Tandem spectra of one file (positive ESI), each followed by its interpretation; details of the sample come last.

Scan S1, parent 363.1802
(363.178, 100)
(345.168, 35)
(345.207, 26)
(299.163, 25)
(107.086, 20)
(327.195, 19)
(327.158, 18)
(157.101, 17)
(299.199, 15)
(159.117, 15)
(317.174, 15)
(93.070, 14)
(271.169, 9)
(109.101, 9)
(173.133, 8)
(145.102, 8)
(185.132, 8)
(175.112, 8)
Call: C20H27O6+; most likely C20H26O6 as [M+H]+. No structure assigned. Retention time: 459 s.

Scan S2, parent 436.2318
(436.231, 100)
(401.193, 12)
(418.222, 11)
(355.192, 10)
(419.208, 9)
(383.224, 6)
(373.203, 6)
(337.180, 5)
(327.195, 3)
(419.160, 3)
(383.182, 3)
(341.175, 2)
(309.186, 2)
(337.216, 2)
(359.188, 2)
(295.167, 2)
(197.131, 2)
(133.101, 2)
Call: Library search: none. No confident formula. Mass differences fit H2O to 418.222. Low-mass fragments fit 133.101 C10H13+. Retention time: 449 s.

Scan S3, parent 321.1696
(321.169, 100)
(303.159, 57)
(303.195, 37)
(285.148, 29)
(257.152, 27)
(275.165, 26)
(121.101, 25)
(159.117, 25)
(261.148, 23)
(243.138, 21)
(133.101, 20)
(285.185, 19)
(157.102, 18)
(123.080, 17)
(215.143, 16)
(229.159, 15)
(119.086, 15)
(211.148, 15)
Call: C18H25O5+; most likely C18H24O5 as [M+H]+. No structure assigned. Retention time: 459 s.

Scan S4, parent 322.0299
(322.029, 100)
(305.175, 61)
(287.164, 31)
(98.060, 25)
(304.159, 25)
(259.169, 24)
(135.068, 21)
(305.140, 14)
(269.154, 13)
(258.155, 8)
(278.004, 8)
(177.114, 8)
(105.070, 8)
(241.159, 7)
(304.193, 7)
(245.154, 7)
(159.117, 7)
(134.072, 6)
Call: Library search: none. No confident formula. Low-mass fragments fit 105.070 C8H9+, 98.060 C5H8NO+. Retention time: 457 s.

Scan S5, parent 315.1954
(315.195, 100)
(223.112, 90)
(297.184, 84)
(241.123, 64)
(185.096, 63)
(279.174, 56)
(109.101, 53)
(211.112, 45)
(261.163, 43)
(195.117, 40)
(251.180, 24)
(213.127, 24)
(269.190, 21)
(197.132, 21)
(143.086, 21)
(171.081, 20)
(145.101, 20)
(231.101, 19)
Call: The ion is C20H27O3+. Retention time: 496 s.

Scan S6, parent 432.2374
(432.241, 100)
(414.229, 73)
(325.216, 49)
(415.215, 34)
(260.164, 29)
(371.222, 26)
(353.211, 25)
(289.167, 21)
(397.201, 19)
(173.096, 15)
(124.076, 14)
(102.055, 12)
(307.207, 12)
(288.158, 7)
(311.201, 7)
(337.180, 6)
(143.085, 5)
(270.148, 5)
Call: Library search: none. No confident formula. Mass differences fit H2O + NH3 to 397.201. Low-mass fragments fit 143.085 C11H11+, 124.076 C7H10NO+, 102.055 C4H8NO2+. Retention time: 452 s.

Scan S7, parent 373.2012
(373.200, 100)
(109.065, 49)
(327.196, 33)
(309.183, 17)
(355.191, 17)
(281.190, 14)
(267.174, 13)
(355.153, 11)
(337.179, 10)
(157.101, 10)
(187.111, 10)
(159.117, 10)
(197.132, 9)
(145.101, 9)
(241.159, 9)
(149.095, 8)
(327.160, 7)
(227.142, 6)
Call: C22H29O5+; most likely C22H28O5 as [M+H]+. No structure assigned. Retention time: 462 s.

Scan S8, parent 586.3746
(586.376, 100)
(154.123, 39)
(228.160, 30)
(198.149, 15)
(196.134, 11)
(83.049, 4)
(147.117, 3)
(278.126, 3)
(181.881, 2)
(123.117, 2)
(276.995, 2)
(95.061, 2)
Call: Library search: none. No confident formula. Low-mass fragments fit 154.123 C9H16NO+, 147.117 C11H15+, 123.117 C9H15+, 83.049 C5H7O+. Retention time: 445 s.

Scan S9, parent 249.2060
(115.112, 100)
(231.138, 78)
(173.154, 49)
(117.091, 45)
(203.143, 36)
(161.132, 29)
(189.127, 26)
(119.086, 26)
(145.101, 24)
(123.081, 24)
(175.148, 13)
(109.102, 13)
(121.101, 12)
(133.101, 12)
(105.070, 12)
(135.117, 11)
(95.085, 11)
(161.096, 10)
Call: C13H29O4+; most likely C13H28O4 as [M+H]+. No structure assigned. Retention time: 484 s.

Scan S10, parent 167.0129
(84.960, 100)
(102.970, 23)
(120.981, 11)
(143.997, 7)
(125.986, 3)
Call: Reads as inorganic or metal-containing ion. Retention time: 454 s.

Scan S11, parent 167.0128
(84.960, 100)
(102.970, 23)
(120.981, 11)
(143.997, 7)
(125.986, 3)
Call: Reads as inorganic or metal-containing ion. Retention time: 497 s.

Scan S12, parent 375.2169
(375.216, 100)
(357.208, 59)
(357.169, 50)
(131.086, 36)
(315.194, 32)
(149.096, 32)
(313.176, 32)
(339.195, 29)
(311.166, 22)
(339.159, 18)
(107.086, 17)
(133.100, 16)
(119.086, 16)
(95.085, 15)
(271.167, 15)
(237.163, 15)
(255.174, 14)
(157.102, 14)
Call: The ion is C22H31O5+. Retention time: 457 s.

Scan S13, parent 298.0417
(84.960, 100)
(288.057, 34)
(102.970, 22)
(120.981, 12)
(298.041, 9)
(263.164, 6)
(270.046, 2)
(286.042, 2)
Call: Reads as inorganic or metal-containing ion. Retention time: 507 s.

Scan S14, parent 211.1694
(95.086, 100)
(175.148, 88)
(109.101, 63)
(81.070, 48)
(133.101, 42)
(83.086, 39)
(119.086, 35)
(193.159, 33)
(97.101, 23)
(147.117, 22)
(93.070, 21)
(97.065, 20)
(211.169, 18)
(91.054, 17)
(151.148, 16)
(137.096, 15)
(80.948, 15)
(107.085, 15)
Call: Probably FA 13:1;O, C13H24O3, as [M+H-H2O]+. Retention time: 490 s.

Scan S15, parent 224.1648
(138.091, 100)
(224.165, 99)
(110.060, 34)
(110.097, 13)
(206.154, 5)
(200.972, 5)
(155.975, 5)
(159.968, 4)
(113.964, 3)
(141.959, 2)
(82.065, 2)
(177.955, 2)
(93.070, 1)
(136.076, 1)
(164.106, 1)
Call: The ion is C13H22NO2+. A better scan would help confirm this. Retention time: 494 s.

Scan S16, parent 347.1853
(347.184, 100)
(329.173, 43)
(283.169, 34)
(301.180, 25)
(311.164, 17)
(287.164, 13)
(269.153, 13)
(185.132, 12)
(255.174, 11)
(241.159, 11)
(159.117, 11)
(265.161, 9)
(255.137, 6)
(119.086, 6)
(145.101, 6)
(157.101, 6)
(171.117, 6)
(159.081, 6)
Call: The ion is C20H27O5+. Retention time: 467 s.

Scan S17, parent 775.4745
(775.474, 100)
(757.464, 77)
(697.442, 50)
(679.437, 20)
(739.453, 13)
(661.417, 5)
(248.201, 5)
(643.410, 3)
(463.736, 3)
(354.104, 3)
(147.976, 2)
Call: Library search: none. No confident formula. Mass differences fit H2O to 757.464, 2 H2O to 739.453. Retention time: 502 s.

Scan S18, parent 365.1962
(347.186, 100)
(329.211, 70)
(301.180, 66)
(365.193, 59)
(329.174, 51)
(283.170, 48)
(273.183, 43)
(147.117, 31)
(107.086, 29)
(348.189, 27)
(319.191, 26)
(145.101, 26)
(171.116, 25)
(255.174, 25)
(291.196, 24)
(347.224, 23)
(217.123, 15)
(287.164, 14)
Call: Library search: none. No confident formula. Mass differences fit H2O to 347.186, 2 H2O to 329.174, CH2O2 to 319.191, CH2O2 + H2O to 301.180. Low-mass fragments fit 171.116 C13H15+, 147.117 C11H15+, 145.101 C11H13+, 107.086 C8H11+. Retention time: 484 s.

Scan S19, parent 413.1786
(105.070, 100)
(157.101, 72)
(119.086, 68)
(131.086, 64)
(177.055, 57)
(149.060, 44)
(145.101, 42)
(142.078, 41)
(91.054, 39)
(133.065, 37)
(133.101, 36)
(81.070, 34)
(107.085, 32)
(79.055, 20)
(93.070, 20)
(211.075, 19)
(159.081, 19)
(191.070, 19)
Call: Best ion formula, uncertain: C18H30NaO9+. Another ion of the same compound would help confirm this. Retention time: 480 s.

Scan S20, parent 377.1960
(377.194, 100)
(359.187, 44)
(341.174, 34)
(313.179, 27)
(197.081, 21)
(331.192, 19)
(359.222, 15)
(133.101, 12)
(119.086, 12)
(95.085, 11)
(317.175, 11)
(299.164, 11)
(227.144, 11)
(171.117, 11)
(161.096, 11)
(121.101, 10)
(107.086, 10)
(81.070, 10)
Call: C21H29O6+; most likely C21H28O6 as [M+H]+. No structure assigned. Retention time: 454 s.

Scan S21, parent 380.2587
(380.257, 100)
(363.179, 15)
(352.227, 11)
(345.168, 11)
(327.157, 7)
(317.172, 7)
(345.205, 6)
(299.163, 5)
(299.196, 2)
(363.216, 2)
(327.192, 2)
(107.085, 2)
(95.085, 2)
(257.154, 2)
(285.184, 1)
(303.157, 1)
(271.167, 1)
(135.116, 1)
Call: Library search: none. No confident formula. Mass differences fit C2H4 to 352.227. Low-mass fragments fit 135.116 C10H15+, 95.085 C7H11+. Retention time: 482 s.

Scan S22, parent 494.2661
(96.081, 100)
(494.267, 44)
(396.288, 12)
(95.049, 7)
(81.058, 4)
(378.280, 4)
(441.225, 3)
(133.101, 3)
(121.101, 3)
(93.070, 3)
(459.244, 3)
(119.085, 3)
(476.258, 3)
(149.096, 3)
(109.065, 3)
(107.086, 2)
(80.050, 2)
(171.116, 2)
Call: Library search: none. Formula candidates: C28H36N3O5+ (81% of fragment height). Mass differences fit H3PO4 to 396.288. Low-mass fragments fit 96.081 C6H10N+, 95.049 C6H7O+. Retention time: 465 s.

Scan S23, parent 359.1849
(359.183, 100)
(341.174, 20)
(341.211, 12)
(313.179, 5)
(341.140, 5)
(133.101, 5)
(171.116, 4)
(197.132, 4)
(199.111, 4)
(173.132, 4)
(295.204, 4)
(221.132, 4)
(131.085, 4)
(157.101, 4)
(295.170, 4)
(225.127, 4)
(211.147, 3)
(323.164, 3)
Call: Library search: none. No confident formula. Mass differences fit H2O to 341.174, CH2O2 to 313.179, CH2O2 + H2O to 295.170, C6H10O5 to 197.132. Low-mass fragments fit 173.132 C13H17+, 157.101 C12H13+, 133.101 C10H13+, 131.085 C10H11+. Retention time: 458 s.

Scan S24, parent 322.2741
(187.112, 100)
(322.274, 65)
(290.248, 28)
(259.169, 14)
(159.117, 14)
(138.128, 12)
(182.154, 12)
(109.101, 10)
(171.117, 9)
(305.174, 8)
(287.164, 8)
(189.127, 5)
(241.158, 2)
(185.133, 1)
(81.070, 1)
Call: C20H36NO2+; most likely C20H35NO2 as [M+H]+. No structure assigned. Retention time: 495 s.

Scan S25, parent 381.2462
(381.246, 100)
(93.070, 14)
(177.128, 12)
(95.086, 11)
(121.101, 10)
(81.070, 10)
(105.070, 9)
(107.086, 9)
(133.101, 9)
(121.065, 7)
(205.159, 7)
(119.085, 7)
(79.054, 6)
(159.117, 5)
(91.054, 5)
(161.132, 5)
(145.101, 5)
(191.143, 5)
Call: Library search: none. Formula candidates: C22H37O3S+ (100% of fragment height). Low-mass fragments fit 133.101 C10H13+, 121.101 C9H13+, 121.065 C8H9O+, 107.086 C8H11+, 105.070 C8H9+, 95.086 C7H11+, 93.070 C7H9+, 81.070 C6H9+. Retention time: 491 s.

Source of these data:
Source given for the study: environmental samples
Instrument: Q Exactive
Sample: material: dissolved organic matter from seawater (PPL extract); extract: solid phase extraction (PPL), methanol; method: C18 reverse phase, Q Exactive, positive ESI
Project: Lab ETNP 2017 and 2018
